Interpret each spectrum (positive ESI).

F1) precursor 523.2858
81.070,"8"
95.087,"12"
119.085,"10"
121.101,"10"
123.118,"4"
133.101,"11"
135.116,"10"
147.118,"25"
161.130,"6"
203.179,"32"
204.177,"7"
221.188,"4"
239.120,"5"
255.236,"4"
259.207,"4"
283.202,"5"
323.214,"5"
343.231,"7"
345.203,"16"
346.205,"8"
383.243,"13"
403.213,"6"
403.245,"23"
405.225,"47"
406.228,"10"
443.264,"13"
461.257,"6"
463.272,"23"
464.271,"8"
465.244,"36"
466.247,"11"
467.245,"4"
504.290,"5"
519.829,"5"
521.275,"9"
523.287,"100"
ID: Ion C26H44NaO9+, likely [M+Na]+ of C26H44O9; structure open. RT 5.8 min.
Annotated peaks: 81.070 = C6H9+ | 119.085 = C9H11+ | 121.101 = C9H13+ | 135.116 = C10H15+ | 203.179 = C15H23+ | 283.202 = C18H28NaO+ | 345.203 = C19H30NaO4+ loss of C7H14O5 | 383.243 = C21H35O6+ loss of C5H9NaO3 | 403.213 = C23H31O6+ loss of C3H13NaO3 | 443.264 = C23H39O8+ loss of C3H5NaO | 464.271 = C24H41NaO7+• | 465.244 = C23H38NaO8+ loss of C3H6O | 523.287 = precursor

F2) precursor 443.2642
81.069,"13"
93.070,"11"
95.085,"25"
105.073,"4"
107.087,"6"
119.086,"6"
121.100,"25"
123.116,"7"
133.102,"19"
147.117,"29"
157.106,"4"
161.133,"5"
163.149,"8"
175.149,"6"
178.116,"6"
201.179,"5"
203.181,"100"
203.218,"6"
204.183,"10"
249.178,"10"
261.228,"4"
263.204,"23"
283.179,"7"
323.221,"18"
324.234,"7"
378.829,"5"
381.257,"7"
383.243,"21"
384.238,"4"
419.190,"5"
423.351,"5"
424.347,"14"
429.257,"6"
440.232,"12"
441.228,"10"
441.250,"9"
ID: The ion is C23H39O8+. A better scan would help confirm this. RT 5.8 min.

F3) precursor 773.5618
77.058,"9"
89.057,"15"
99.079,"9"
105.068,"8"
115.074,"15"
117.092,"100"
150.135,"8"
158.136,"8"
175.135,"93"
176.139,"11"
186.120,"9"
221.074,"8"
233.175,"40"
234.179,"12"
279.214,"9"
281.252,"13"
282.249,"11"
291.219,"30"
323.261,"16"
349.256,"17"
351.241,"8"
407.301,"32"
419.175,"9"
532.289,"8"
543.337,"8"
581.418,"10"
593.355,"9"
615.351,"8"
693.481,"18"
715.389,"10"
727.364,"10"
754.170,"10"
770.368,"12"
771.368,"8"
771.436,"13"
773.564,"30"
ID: Ion formula probably C39H81O14+. A better scan would help confirm this. RT 5.8 min.

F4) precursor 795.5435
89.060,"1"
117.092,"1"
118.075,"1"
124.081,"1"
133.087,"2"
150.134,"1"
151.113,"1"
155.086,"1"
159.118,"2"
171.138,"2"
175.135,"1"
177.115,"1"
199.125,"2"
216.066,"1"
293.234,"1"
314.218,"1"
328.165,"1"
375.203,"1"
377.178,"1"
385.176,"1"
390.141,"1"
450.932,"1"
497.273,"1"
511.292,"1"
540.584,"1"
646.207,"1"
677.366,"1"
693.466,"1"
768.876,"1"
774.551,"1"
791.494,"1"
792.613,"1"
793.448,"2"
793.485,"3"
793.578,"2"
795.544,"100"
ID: Ion formula probably C39H80NaO14+. Another ion of the same compound would help confirm this. RT 5.8 min.

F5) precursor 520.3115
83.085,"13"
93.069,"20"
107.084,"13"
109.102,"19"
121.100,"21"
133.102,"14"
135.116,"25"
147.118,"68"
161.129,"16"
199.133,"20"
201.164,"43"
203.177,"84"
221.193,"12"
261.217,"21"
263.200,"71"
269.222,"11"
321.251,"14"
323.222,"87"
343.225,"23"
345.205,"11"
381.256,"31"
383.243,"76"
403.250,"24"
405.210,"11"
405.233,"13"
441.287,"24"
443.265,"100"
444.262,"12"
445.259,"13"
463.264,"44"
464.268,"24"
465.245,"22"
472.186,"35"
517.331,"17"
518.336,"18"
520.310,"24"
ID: The ion is C25H46NO10+. A better scan would help confirm this. RT 5.8 min.
Annotated peaks: 83.085 = C6H11+ | 93.069 = C7H9+ | 107.084 = C8H11+ | 109.102 = C8H13+ | 135.116 = C10H15+ | 199.133 = C11H19O3+ | 201.164 = C15H21+ | 263.200 = C17H27O2+ | 323.222 = C19H31O4+ loss of C6H15NO6 | 343.225 = C22H31O3+ loss of C3H15NO7 | 383.243 = C21H35O6+ loss of C4H11NO4 | 403.250 = C24H35O5+ loss of CH11NO5 | 405.210 = C19H33O9+ loss of C6H13NO | 443.265 = C23H39O8+ loss of C2H7NO2 | 520.310 = precursor

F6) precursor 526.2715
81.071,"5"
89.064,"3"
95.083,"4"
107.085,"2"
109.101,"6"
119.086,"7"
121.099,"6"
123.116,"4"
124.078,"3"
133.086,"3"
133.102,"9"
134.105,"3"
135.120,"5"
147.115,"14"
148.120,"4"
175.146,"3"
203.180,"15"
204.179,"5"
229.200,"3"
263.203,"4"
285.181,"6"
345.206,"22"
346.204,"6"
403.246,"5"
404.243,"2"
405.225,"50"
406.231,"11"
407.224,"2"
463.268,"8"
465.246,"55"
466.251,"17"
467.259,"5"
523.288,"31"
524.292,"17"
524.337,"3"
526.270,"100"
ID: Low-mass fragments fit 123.116 C9H15+, 119.086 C9H11+, 109.101 C8H13+, 81.071 C6H9+. RT 5.8 min.

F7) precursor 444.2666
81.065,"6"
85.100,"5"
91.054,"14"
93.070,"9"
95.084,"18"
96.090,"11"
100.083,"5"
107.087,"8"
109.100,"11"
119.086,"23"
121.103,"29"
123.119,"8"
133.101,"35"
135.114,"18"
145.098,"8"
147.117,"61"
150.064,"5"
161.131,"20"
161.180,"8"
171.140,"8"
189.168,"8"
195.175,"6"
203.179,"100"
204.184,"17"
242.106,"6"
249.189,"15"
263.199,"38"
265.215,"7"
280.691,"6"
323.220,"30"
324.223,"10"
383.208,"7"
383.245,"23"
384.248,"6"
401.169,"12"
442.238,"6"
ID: Ion formula probably C23H39O8+. What was isolated is the M+1 isotope of that ion. RT 5.8 min.

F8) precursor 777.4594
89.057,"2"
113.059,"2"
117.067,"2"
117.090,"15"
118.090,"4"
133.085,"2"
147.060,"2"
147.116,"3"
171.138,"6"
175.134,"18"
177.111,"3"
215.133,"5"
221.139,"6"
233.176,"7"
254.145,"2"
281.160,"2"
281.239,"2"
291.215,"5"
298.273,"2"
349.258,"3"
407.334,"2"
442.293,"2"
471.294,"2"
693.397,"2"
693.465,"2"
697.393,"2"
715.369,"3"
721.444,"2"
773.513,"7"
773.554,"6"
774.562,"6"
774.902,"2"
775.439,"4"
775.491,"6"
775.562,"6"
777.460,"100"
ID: Ion formula probably C37H70NaO15+. Another ion of the same compound would help confirm this. RT 5.8 min.

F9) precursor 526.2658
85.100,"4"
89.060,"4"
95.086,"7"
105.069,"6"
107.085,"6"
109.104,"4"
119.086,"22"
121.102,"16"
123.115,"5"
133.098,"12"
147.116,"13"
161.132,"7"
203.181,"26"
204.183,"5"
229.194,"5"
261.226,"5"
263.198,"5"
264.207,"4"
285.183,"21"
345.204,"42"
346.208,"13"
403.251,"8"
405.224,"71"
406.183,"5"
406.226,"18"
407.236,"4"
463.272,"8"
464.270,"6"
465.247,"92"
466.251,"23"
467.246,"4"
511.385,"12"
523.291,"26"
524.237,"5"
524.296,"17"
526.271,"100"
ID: Ion formula probably C26H40NO10+. The call may need more than this one scan. RT 5.8 min.
Annotated peaks: 85.100 = C6H13+ | 89.060 = C4H9O2+ | 95.086 = C7H11+ | 105.069 = C8H9+ | 107.085 = C8H11+ | 119.086 = C9H11+ | 121.102 = C9H13+ | 147.116 = C11H15+ | 161.132 = C12H17+ | 229.194 = C17H25+ | 285.183 = C19H25O2+ | 345.204 = C21H29O4+ loss of C5H11NO6 | 405.224 = C23H33O6+ loss of C3H7NO4 | 406.183 = C21H28NO7+ loss of C5H12O3 | 465.247 = C25H37O8+ loss of CH3NO2

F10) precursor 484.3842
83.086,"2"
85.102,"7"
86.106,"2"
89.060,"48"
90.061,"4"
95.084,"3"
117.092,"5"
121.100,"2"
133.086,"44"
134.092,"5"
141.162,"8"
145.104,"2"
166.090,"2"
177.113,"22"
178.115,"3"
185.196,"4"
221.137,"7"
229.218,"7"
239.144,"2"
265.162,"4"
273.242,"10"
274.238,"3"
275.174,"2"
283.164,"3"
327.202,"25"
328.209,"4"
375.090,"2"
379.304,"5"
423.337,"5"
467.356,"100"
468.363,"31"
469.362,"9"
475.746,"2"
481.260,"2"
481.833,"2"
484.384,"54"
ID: [M+NH4]+ of C24H50O8; a weak lead is CCCCCCCCCCOCCOCCOCCOCCOCCOCCOCCO or something close to it. Class: Organooxygen compounds. RT 5.9 min.
Annotated peaks: 85.102 = C6H13+ | 89.060 = C4H9O2+ | 141.162 = C10H21+ | 221.137 = C10H21O5+ | 327.202 = C14H31O8+ loss of C10H23N | 379.304 = C20H43O6+ loss of C4H11NO2 | 467.356 = C24H51O8+ loss of NH3 | 484.384 = precursor
Possible structures for C24H50O8 [M+NH4]+ (probability): CCCCCCCCCCOCCOCCOCCOCCOCCOCCOCCO, p=58% | CC(C)CCCCCCCOCCOCCOCCOCCOCCOCCOCCO, p=6% | not listed, p=36%

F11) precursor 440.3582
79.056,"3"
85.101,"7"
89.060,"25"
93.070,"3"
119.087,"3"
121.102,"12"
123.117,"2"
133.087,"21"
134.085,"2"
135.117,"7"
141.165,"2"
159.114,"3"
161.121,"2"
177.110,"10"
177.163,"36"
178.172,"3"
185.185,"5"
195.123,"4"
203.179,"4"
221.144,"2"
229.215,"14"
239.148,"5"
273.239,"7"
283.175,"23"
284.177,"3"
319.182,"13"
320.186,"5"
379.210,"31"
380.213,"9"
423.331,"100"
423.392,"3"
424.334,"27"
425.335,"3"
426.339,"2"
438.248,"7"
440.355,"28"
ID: [M+NH4]+ of C22H46O7; a weak lead is CCCCCCCCCCOCCOCCOCCOCCOCCOCCO or something close to it. Class: Organooxygen compounds. RT 5.9 min.
Annotated peaks: 85.101 = C6H13+ | 89.060 = C4H9O2+ | 121.102 = C9H13+ | 135.117 = C10H15+ | 177.163 = C13H21+ | 195.123 = C8H19O5+ | 229.215 = C14H29O2+ | 239.148 = C10H23O6+ | 283.175 = C12H27O7+ loss of C10H23N | 423.331 = C22H47O7+ loss of NH3 | 440.355 = precursor
Possible structures for C22H46O7 [M+NH4]+ (probability): CCCCCCCCCCOCCOCCOCCOCCOCCOCCO, p=60% | CC(C)CCCCCCCOCCOCCOCCOCCOCCOCCO, p=5% | CCCCCC(CCC)COCCOCCOCCOCCOCCOCCO, p=3% | not listed, p=32%

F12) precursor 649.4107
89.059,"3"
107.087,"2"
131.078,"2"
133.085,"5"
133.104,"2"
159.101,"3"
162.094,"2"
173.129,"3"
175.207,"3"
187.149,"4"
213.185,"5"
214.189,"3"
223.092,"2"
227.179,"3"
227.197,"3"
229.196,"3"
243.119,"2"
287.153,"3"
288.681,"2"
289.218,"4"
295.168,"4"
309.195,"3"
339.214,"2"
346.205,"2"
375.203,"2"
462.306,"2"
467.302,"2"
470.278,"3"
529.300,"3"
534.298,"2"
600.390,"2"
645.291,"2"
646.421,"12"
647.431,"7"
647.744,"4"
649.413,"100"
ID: Ion formula probably C31H62NaO12+. Another ion of the same compound would help confirm this. RT 5.9 min.

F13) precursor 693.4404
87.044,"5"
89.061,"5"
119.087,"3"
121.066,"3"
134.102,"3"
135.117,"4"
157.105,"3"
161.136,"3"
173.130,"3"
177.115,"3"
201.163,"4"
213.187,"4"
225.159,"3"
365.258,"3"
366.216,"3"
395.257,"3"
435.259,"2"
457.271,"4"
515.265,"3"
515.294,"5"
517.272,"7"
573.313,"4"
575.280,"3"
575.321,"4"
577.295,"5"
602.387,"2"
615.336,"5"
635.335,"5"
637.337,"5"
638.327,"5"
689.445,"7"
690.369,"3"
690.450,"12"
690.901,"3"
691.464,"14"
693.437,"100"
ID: Low-mass fragments fit 135.117 C10H15+, 121.066 C8H9O+, 87.044 C4H7O2+. RT 5.9 min.

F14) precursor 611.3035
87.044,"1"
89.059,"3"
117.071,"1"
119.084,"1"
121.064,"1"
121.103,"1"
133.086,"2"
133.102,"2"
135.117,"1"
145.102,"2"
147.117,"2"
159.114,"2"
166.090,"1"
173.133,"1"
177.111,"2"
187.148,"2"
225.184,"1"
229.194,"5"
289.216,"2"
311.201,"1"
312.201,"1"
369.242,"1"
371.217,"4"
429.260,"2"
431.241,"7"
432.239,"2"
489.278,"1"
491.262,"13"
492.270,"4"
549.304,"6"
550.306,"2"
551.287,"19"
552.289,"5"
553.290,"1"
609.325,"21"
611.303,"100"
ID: Ion formula probably C29H48NaO12+. A better scan would help confirm this. RT 5.9 min.
Annotated peaks: 87.044 = C4H7O2+ | 89.059 = C4H9O2+ | 119.084 = C9H11+ | 121.064 = C8H9O+ | 135.117 = C10H15+ | 145.102 = C11H13+ | 147.117 = C11H15+ | 173.133 = C13H17+ | 187.148 = C14H19+ | 225.184 = C14H25O2+ | 229.194 = C17H25+ | 289.216 = C19H29O2+ | 311.201 = C21H27O2+ | 371.217 = C21H32NaO4+ | 429.260 = C24H38NaO5+ loss of C5H10O7 | 431.241 = C23H36NaO6+ loss of C6H12O6 | 549.304 = C28H46NaO9+ loss of CH2O3 | 551.287 = C29H43O10+ loss of H5NaO2 | 611.303 = precursor

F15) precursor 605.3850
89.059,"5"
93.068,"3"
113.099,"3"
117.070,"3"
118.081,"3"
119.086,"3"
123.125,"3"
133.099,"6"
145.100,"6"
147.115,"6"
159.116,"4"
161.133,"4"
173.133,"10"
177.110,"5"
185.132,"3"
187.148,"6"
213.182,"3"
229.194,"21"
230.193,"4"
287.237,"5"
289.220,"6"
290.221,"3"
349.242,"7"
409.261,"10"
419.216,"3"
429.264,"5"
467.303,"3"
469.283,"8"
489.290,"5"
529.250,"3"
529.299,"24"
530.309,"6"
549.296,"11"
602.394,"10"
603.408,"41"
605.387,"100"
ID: Ion formula probably C29H58NaO11+. Another ion of the same compound would help confirm this. RT 5.9 min.

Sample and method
Sample origin: Homo sapiens
Instrument: maXis
Study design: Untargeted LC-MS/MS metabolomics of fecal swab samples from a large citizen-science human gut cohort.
Clinical group: unhealthy (not otherwise specified)
Extract: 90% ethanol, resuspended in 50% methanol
Material: feces
Data set: AmericanGut3K dataset
